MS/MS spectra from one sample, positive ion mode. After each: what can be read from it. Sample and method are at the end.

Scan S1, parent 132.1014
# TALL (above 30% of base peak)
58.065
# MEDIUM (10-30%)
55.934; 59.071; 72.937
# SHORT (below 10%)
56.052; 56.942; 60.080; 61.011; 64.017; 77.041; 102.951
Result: Likely formula C6H13NO2 ([M+H]+, ion C6H14NO2+). Likely class: Carboxylic acids and derivatives. Confidence 0.72. Retention 0.7 min.
Fragment ions: 58.065 C3H8N+ loss of C3H6O2

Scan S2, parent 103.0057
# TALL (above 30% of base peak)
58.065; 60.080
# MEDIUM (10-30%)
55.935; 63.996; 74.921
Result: No confident match or formula. Retention 0.7 min.

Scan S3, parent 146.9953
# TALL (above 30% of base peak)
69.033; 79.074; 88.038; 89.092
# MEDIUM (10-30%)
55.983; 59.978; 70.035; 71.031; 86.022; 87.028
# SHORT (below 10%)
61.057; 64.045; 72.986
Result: Tentative composition C4H4ClN2O2+. A better scan would help confirm this. Some main peaks are unassigned, so the spectrum may be mixed. Retention 0.7 min.

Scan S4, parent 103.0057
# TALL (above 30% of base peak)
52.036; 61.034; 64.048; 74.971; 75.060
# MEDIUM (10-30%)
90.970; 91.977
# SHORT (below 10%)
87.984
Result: Reads as inorganic or metal-containing ion. A better scan would help confirm this. Confidence 0.78. Retention 0.7 min.

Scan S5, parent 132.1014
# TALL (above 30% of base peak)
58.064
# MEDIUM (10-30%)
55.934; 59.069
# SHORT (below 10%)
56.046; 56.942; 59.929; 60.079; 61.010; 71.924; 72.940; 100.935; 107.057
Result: The ion is C6H14NO2+. A better scan would help confirm this. Confidence 0.98. Retention 0.7 min.
Fragment ions: 58.064 C3H8N+ loss of C3H6O2

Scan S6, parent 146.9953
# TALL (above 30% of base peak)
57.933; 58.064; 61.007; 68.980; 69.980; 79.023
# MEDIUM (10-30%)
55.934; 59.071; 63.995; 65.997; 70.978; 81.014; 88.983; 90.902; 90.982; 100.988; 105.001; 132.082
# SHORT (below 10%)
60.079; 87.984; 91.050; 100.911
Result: Reads as inorganic or metal-containing ion. A better scan would help confirm this. Confidence 0.78. Retention 0.7 min.

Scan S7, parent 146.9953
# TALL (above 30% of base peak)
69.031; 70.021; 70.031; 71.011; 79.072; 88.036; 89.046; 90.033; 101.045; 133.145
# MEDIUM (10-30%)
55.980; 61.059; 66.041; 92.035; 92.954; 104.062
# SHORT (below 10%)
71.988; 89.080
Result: Tentative composition C4H4ClN2O2+. A better scan would help confirm this. Some main peaks are unassigned, so the spectrum may be mixed. Retention 0.7 min.

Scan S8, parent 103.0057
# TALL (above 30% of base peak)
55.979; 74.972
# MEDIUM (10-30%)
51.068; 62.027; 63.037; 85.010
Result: Reads as inorganic or metal-containing ion. A better scan would help confirm this. Confidence 0.78. Retention 0.7 min.

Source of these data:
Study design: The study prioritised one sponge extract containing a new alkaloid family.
Run type: standard
Method: UPLC-QTOF MS/MS, Agilent 6545
Study: Marine Specimens Lab
